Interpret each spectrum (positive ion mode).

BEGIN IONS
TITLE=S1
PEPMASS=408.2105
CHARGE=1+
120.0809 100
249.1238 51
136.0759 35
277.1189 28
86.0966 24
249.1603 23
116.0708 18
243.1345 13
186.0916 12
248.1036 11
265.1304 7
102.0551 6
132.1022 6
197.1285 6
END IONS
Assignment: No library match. Formula: undetermined. Low-mass fragments fit 136.0759 C8H10NO+, 132.1022 C6H14NO2+, 120.0809 C8H10N+, 116.0708 C5H10NO2+, 102.0551 C4H8NO2+, 86.0966 C5H12N+. Observed at 2.3 min.

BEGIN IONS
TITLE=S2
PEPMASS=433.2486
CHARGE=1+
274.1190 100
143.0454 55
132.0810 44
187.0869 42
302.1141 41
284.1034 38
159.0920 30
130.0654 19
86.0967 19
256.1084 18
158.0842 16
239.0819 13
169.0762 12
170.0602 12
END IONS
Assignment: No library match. Formula: undetermined. Low-mass fragments fit 159.0920 C10H11N2+, 143.0454 C5H7N2O3+, 132.0810 C9H10N+, 130.0654 C9H8N+, 86.0967 C5H12N+. Observed at 2.4 min.

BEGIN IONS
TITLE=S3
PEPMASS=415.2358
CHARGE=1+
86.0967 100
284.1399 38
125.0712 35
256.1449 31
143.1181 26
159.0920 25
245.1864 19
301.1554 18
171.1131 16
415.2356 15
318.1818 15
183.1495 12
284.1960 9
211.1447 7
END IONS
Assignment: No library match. Formula: undetermined. Low-mass fragments fit 171.1131 C8H15N2O2+, 159.0920 C10H11N2+, 143.1181 C7H15N2O+, 125.0712 C6H9N2O+, 86.0967 C5H12N+. Observed at 2.4 min.

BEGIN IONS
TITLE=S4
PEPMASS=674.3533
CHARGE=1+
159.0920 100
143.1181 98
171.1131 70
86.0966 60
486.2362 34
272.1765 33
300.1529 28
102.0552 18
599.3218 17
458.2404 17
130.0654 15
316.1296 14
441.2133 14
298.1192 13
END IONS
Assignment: Tentative composition C32H48N7O9+. Observed at 2.5 min.
Peak formulas, by exact mass: 86.0966 C5H12N+ | 102.0552 C4H8NO2+ | 130.0654 C9H8N+ | 143.1181 C7H15N2O+ | 159.0920 C10H11N2+ | 171.1131 C8H15N2O2+ | 272.1765 C16H22N3O+ | 298.1192 C16H16N3O3+ | 300.1529 C8H22N5O7+ | 486.2362 C24H32N5O6+ | 599.3218 C30H43N6O7+ (C2H5NO2 lost)

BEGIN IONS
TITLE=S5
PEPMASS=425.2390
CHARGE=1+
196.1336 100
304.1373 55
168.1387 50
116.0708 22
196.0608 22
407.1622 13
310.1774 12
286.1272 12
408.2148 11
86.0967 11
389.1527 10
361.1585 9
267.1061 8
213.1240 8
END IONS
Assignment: Tentative composition C20H33N4O6+. This scan alone may not settle the call. Observed at 2.5 min.
Peak formulas, by exact mass: 86.0967 C5H12N+ | 116.0708 C5H10NO2+ | 168.1387 C10H18NO+ | 196.0608 C9H10NO4+ | 196.1336 C11H18NO2+ | 213.1240 C10H17N2O3+ | 286.1272 C11H18N4O5+• | 304.1373 C11H20N4O6+• | 310.1774 C15H24N3O4+ | 408.2148 C20H30N3O6+ (NH3 lost)

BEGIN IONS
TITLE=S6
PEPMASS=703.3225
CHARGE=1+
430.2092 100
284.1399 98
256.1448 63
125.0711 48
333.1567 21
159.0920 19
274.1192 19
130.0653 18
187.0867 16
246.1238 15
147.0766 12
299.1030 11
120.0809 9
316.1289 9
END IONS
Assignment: Likely NC(=O)CCC(NC(=O)C(Cc1c[nH]c2ccccc12)NC(=O)C1CCCN1C(=O)C(Cc1c[nH]c2ccccc12)NC(=O)C(N)CO)C(=O)O or a close isomer (C35H42N8O8, [M+H]+). Class: Polypeptides. Observed at 2.5 min.
Possible structures for C35H42N8O8 [M+H]+ (probability): NC(=O)CCC(NC(=O)C(Cc1c[nH]c2ccccc12)NC(=O)C1CCCN1C(=O)C(Cc1c[nH]c2ccccc12)NC(=O)C(N)CO)C(=O)O: 0.74 | other: 0.26
Peak formulas, by exact mass: 120.0809 C8H10N+ | 125.0711 C6H9N2O+ | 130.0653 C9H8N+ | 147.0766 C5H11N2O3+ | 159.0920 C10H11N2+ | 187.0867 C11H11N2O+ | 246.1238 C13H16N3O2+ | 256.1448 C15H18N3O+ | 274.1192 C14H16N3O3+ | 284.1399 C16H18N3O2+ | 299.1030 C16H15N2O4+ | 316.1289 C16H18N3O4+ | 430.2092 C21H28N5O5+

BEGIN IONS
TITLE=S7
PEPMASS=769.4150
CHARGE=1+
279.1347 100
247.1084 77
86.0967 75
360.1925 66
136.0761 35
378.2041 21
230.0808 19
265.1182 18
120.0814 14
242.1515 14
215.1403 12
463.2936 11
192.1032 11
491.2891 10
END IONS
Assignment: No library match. Formula: undetermined. Low-mass fragments fit 136.0761 C8H10NO+, 120.0814 C8H10N+, 86.0967 C5H12N+. Observed at 2.6 min.

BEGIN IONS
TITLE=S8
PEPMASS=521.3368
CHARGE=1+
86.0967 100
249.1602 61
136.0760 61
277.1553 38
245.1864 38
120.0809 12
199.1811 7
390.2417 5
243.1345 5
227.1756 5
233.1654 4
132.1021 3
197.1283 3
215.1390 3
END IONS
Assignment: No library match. Ranked ion formulas (unconfirmed): C25H50N2O7P+ (score 0.08, explains 100%). Low-mass fragments fit 136.0760 C8H10NO+, 120.0809 C8H10N+, 86.0967 C5H12N+. Observed at 2.6 min.

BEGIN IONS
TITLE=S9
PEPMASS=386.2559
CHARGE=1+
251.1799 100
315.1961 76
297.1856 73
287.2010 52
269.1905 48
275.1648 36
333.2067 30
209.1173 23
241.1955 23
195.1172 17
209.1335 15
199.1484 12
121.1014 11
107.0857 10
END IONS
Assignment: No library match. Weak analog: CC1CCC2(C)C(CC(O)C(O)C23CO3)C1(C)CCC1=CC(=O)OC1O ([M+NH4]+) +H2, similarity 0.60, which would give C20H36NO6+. Ranked ion formulas (unconfirmed): C20H36NO6+ (score 0.69, explains 94%). If right, neutral C20H35NO6, [M+H]+. If C20H36NO6+: fragments: 333.2067 C20H29O4+, 315.1961 C20H27O3+, 297.1856 C20H25O2+, 287.2010 C19H27O2+, 275.1648 C17H23O3+, 269.1905 C19H25O+, 251.1799 C19H23+, 241.1955 C18H25+, 209.1335 C16H17+, 209.1173 C12H17O3+, 199.1484 C15H19+, 195.1172 C15H15+, 121.1014 C9H13+, 107.0857 C8H11+. Observed at 2.6 min.

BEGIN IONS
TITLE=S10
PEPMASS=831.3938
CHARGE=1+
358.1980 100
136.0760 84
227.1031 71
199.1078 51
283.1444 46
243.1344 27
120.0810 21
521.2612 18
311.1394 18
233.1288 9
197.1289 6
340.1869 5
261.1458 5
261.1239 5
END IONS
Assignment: Tentatively CC(C)CC(NC(=O)C(CCC(=O)O)NC(=O)C1CCCN1C(=O)C(Cc1ccc(O)cc1)NC(=O)C(Cc1ccccc1)NC(=O)C(N)Cc1ccc(O)cc1)C(=O)O or a related isomer (C43H54N6O11, [M+H]+). Class: Polypeptides. Observed at 2.6 min.
Possible structures for C43H54N6O11 [M+H]+ (probability): CC(C)CC(NC(=O)C(CCC(=O)O)NC(=O)C1CCCN1C(=O)C(Cc1ccc(O)cc1)NC(=O)C(Cc1ccccc1)NC(=O)C(N)Cc1ccc(O)cc1)C(=O)O: 0.38 | other: 0.62
Peak formulas, by exact mass: 120.0810 C8H10N+ | 136.0760 C8H10NO+ | 197.1289 C10H17N2O2+ | 199.1078 C9H15N2O3+ | 227.1031 C10H15N2O4+ | 233.1288 C13H17N2O2+ | 243.1344 C11H19N2O4+ | 261.1239 C14H17N2O3+ | 283.1444 C17H19N2O2+ | 311.1394 C18H19N2O3+ | 340.1869 C16H26N3O5+ | 358.1980 C16H28N3O6+ | 521.2612 C25H37N4O8+

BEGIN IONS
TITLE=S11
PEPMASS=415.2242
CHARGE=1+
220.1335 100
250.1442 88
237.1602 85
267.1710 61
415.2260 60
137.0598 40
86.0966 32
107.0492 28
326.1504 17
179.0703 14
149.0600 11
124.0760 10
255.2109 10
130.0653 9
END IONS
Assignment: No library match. Ranked ion formulas (unconfirmed): C23H31N2O5+ (score 0.31, explains 100%). Low-mass fragments fit 130.0653 C9H8N+, 124.0760 C7H10NO+, 107.0492 C7H7O+, 86.0966 C5H12N+. Observed at 2.6 min.

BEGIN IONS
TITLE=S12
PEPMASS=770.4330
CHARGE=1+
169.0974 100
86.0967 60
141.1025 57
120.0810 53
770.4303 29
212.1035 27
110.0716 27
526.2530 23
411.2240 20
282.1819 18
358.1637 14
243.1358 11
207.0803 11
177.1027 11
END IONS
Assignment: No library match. Formula: undetermined. Low-mass fragments fit 169.0974 C8H13N2O2+, 141.1025 C7H13N2O+, 120.0810 C8H10N+, 110.0716 C5H8N3+, 86.0967 C5H12N+. Observed at 2.7 min.

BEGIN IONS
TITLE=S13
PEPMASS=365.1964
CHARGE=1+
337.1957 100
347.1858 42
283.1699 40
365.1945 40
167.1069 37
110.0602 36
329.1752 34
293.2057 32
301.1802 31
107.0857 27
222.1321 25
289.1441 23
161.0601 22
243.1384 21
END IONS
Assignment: Likely formula C20H28O6 ([M+H]+, ion C20H29O6+). Observed at 2.7 min.
Possible structures for C20H28O6 [M+H]+ (probability): Amarolide, CC1CC(O)C(=O)C2(C)C1CC1OC(=O)CC3C(C)C(=O)C(O)C2C13C: 0.22 | Klaineanone, CC1=CC(=O)C(O)C2(C)C1CC1OC(=O)CC3C(C)C(O)C(O)C2C13C: 0.06 | CC1C(=O)C23CC1CC(O)C2C12COC(O)C1C(C)(C)CCC2OC3=O: 0.04 | other: 0.68
Peak formulas, by exact mass: 107.0857 C8H11+ | 161.0601 C10H9O2+ | 167.1069 C10H15O2+ | 243.1384 C16H19O2+ | 283.1699 C19H23O2+ (CH6O4 lost) | 289.1441 C17H21O4+ (C3H8O2 lost) | 301.1802 C19H25O3+ (CH2O2 + H2O lost) | 329.1752 C20H25O4+ (2 H2O lost) | 347.1858 C20H27O5+ (H2O lost) | 365.1945 C20H29O6+ precursor

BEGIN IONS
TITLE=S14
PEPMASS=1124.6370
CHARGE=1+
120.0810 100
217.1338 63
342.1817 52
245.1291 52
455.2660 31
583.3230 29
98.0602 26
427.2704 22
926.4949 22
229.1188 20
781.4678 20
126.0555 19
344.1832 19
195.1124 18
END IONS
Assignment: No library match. Formula: undetermined. Low-mass fragments fit 126.0555 C6H8NO2+, 120.0810 C8H10N+, 98.0602 C5H8NO+. Observed at 2.7 min.

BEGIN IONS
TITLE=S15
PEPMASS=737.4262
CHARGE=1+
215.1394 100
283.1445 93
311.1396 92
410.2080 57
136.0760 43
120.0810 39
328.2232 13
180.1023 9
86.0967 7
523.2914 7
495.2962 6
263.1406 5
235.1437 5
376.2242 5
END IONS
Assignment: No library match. Formula: undetermined. Low-mass fragments fit 136.0760 C8H10NO+, 120.0810 C8H10N+, 86.0967 C5H12N+. Observed at 2.8 min.

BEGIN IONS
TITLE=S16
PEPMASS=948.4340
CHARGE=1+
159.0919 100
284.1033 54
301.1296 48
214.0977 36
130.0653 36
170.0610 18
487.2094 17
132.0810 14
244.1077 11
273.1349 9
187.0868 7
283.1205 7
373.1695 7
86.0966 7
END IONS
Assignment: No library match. Formula: undetermined. Low-mass fragments fit 159.0919 C10H11N2+, 132.0810 C9H10N+, 130.0653 C9H8N+, 86.0966 C5H12N+. Observed at 3.1 min.

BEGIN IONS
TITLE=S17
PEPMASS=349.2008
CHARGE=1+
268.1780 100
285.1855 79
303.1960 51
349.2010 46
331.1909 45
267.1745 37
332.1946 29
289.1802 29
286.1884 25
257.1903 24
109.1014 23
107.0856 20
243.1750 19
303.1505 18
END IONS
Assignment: Likely formula C20H28O5 ([M+H]+, ion C20H29O5+). Observed at 3.1 min.
Peak formulas, by exact mass: 107.0856 C8H11+ | 109.1014 C8H13+ | 243.1750 C17H23O+ | 257.1903 C18H25O+ (C2H4O4 lost) | 267.1745 C19H23O+ (CH6O4 lost) | 285.1855 C19H25O2+ (CH2O2 + H2O lost) | 289.1802 C18H25O3+ (C2H4O2 lost) | 303.1960 C19H27O3+ (CH2O2 lost) | 331.1909 C20H27O4+ (H2O lost) | 349.2010 C20H29O5+ precursor

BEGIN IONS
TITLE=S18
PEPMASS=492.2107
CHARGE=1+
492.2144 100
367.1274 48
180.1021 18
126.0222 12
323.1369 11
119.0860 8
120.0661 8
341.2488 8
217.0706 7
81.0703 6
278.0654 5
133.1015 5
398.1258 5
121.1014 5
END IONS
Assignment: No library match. Formula: undetermined. Low-mass fragments fit 133.1015 C10H13+, 121.1014 C9H13+, 120.0661 C4H10NO3+, 119.0860 C9H11+, 81.0703 C6H9+. Observed at 3.2 min.

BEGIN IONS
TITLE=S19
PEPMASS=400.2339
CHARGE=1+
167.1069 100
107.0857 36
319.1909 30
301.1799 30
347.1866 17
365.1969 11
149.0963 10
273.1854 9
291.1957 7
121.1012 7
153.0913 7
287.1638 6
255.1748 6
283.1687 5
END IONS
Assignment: Likely formula C20H30O7 ([M+NH4]+, ion C20H34NO7+). Observed at 3.3 min.
Peak formulas, by exact mass: 107.0857 C8H11+ | 121.1012 C9H13+ | 149.0963 C10H13O+ | 153.0913 C9H13O2+ | 167.1069 C10H15O2+ | 255.1748 C18H23O+ | 273.1854 C18H25O2+ | 283.1687 C19H23O2+ | 287.1638 C18H23O3+ | 291.1957 C18H27O3+ | 301.1799 C19H25O3+ (CH9NO4 lost) | 319.1909 C19H27O4+ (CH7NO3 lost) | 347.1866 C20H27O5+ (2 H2O + NH3 lost) | 365.1969 C20H29O6+ (H2O + NH3 lost)

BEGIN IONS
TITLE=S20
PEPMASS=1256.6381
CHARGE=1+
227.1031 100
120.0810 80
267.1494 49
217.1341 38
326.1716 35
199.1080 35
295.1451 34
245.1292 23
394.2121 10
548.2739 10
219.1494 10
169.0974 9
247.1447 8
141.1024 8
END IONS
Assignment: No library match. Formula: undetermined. Low-mass fragments fit 169.0974 C8H13N2O2+, 141.1024 C7H13N2O+, 120.0810 C8H10N+. Observed at 3.5 min.

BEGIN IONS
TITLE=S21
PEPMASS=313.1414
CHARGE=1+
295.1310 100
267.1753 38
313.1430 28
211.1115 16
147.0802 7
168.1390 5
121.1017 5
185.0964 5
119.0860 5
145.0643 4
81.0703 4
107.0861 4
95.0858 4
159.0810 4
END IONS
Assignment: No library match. Formula: undetermined. Losses from the precursor: H2O to 295.1310. Low-mass fragments fit 168.1390 C10H18NO+, 121.1017 C9H13+. Observed at 3.5 min.

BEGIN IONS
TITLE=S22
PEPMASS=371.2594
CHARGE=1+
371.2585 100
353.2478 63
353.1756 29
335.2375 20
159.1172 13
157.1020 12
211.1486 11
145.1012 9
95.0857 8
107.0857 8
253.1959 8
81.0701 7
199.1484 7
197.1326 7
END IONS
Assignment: Likely formula C24H38O5 ([M+H-2H2O]+, ion C24H35O3+). Class: Steroids and steroid derivatives. Observed at 3.5 min.
Possible structures for C24H38O5 [M+H-2H2O]+ (probability): CC(CCC(=O)O)C1CCC2C3C(=CC(O)C12C)C1(C)CCC(O)CC1CC3O: 0.12 | CC(CCC(=O)O)C1CCC2C3C(=O)C(O)C4CC(O)CCC4(C)C3CCC12C: 0.10 | CC(CCC(=O)O)C1CCC2C3C(O)C=C4CC(O)CCC4(C)C3C(O)CC12C: 0.03 | other: 0.75
Peak formulas, by exact mass: 81.0701 C6H9+ | 95.0857 C7H11+ | 107.0857 C8H11+ | 145.1012 C11H13+ | 157.1020 C12H13+ | 159.1172 C12H15+ | 197.1326 C15H17+ | 199.1484 C15H19+ | 211.1486 C16H19+ | 253.1959 C19H25+ | 335.2375 C24H31O+ (2 H2O lost) | 353.2478 C24H33O2+ (H2O lost) | 371.2585 C24H35O3+ precursor

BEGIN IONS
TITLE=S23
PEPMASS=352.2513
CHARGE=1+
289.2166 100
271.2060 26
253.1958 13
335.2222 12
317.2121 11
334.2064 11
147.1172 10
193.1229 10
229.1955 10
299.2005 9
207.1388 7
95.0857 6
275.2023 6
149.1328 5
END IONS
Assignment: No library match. Formula: undetermined. Low-mass fragments fit 147.1172 C11H15+, 95.0857 C7H11+. Observed at 3.6 min.

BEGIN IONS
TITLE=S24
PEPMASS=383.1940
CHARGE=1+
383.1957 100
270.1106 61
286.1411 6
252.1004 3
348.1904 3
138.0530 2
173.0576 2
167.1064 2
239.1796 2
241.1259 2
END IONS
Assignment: Tentative composition C20H28N2NaO4+. Observed at 3.7 min.
Peak formulas, by exact mass: 252.1004 C14H15NNaO2+ | 270.1106 C14H17NNaO3+ | 286.1411 C15H21NNaO3+ (C5H7NO lost) | 383.1957 C20H28N2NaO4+ precursor

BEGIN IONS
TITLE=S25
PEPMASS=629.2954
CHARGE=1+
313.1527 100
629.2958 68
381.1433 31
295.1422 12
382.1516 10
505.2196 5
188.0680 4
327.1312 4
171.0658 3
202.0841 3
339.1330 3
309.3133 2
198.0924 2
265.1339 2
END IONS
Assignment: Likely formula C33H42N4O7 ([M+Na]+, ion C33H42N4NaO7+). Class: Tetrapyrroles and derivatives. Observed at 3.7 min.
Peak formulas, by exact mass: 188.0680 C9H11NNaO2+ | 295.1422 C16H20N2NaO2+ | 381.1433 C19H22N2NaO5+ | 382.1516 C22H21N3NaO2+ | 505.2196 C28H34NaO7+ | 629.2958 C33H42N4NaO7+ precursor

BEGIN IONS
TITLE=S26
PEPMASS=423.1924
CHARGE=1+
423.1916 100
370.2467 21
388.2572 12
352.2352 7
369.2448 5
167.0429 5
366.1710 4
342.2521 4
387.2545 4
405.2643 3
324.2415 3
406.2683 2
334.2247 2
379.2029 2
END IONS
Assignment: Ion formula C19H32N2NaO5S+; adduct and structure open. Another ion of the same compound would help confirm this. Observed at 3.8 min.

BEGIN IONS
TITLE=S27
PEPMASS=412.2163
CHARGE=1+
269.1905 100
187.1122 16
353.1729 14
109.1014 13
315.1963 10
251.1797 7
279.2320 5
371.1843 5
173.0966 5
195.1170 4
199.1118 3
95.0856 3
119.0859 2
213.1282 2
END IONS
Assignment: Tentative composition C21H34NO5S+. Observed at 4.0 min.
Peak formulas, by exact mass: 109.1014 C8H13+ | 173.0966 C12H13O+ | 187.1122 C13H15O+ | 251.1797 C19H23+ | 269.1905 C19H25O+ | 279.2320 C18H31O2+ | 315.1963 C20H27O3+ (CH7NO2S lost)

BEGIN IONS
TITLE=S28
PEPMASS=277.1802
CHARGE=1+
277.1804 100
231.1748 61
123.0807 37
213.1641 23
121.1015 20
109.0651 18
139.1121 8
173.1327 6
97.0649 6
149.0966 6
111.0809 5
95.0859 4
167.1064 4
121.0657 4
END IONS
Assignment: [M+H]+ of C17H24O3; best candidate, uncertain: 13-Keto-8(14)-Podocarpen-18-oic acid, CC1(C(=O)O)CCCC2(C)C3CCC(=O)C=C3CCC12. Observed at 4.0 min.
Possible structures for C17H24O3 [M+H]+ (probability): 13-Keto-8(14)-Podocarpen-18-oic acid, CC1(C(=O)O)CCCC2(C)C3CCC(=O)C=C3CCC12: 0.61 | CC1(C(=O)O)CCC2C(CCC3=CC(=O)CCC32C)C1: 0.04 | CC(C)=C1CC(C)(C(=O)O)C23CCCC12CC(=O)CC3: 0.03 | other: 0.32
Peak formulas, by exact mass: 95.0859 C7H11+ | 97.0649 C6H9O+ | 109.0651 C7H9O+ | 111.0809 C7H11O+ | 121.0657 C8H9O+ | 121.1015 C9H13+ | 123.0807 C8H11O+ | 139.1121 C9H15O+ | 149.0966 C10H13O+ | 167.1064 C10H15O2+ | 173.1327 C13H17+ | 213.1641 C16H21+ (CH2O2 + H2O lost) | 231.1748 C16H23O+ (CH2O2 lost) | 277.1804 C17H25O3+ precursor

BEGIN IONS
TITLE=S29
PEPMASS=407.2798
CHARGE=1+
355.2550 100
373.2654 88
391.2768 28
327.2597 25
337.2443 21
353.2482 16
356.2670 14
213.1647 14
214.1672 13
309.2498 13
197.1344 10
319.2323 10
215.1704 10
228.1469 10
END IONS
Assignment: Likely formula C24H38O5 ([M+H]+, ion C24H39O5+). Some main peaks are unassigned, so the spectrum may be mixed. Observed at 4.1 min.

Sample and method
Organism or sample type: Mus musculus
MS platform: Q Exactive
Material: feces
Project: IHCair BSH mouse fecal QE
Keywords: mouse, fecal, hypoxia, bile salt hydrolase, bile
